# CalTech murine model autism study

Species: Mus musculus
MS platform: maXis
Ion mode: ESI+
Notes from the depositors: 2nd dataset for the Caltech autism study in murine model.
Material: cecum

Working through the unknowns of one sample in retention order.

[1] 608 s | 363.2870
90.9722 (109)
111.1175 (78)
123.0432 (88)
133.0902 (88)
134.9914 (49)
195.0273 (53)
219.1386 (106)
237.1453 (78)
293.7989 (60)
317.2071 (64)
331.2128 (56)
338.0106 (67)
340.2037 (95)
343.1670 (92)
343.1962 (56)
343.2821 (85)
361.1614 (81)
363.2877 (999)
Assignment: Composition C21H40NaO3+; not identified further. This ion alone may not settle the call.

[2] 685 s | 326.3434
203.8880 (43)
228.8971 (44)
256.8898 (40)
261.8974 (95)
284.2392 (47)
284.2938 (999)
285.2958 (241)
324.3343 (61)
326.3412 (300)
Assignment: Ion formula probably C21H44NO+. This scan alone may not settle the call.
Annotated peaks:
- 284.2938 C18H38NO+ (C3H6 lost)
- 326.3412 C21H44NO+ (precursor)

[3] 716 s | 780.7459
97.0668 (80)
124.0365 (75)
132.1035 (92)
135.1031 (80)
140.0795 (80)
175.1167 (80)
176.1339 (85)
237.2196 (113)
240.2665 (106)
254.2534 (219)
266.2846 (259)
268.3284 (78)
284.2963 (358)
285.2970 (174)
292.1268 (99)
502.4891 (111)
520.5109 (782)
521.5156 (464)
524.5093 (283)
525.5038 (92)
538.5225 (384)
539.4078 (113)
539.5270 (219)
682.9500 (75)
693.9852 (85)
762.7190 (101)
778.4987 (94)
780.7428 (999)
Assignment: C49H98NO5+; most likely C49H97NO5 as [M+H]+. No structure assigned.
Structure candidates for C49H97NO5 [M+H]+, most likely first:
- CCCCCCCCCCCCCCCC(O)C(CO)NC(=O)CC(CCCCCCCCCCCCC)OC(=O)CCCCCCCCCCCCCC (20%)
- CCCCCCCCCCCCCCCCC(O)C(CO)NC(=O)CC(CCCCCCCCCCCC)OC(=O)CCCCCCCCCCCCCC (7%)
- CCCCCCCCCCCCCCCC(O)C(CO)NC(=O)CCCCCCCCCCCCCCCOC(=O)CCCCCCCCCCCCCC (4%)
- CCCCCCCCCCCCCCCCCCCC(O)C(CO)NC(=O)CC(CCCCCCCCC)OC(=O)CCCCCCCCCCCCCC (4%)
- CCCCCCCCCCCCCCCCCC(O)C(CO)NC(=O)CC(CCCCCCCCCCC)OC(=O)CCCCCCCCCCCCCC (4%)
- not listed (61%)
Annotated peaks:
- 237.2196 C16H29O+
- 240.2665 C16H34N+
- 266.2846 C18H36N+
- 284.2963 C18H38NO+
- 520.5109 C34H66NO2+
- 538.5225 C34H68NO3+
- 780.7428 C49H98NO5+ (precursor)

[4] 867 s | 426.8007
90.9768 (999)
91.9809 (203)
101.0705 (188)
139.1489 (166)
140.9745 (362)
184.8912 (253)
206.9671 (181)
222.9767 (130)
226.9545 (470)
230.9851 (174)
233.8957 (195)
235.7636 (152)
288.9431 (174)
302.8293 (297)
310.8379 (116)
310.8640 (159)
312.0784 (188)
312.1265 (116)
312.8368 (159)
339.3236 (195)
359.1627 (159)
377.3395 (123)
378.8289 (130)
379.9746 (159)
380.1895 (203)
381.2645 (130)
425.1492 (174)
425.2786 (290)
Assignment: Low-mass fragments fit 139.1489 C10H19+, 101.0705 C4H9N2O+.
